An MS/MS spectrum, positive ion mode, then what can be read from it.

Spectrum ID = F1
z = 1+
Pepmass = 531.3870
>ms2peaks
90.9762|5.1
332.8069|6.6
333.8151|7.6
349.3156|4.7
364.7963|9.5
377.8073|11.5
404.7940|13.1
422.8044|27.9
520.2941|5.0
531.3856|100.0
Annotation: Ion formula C27H56NaO8+; adduct and structure open. Another ion of the same compound would help confirm this. RT 18.5 min.

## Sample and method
Species: Piper nigrum
Method: Orbitrap ID-X, LC-MS/MS
Data set: MZmine-GNPS FBMN-IIMN Workshop Prague 2021 Raw and Processeed Data
Keywords: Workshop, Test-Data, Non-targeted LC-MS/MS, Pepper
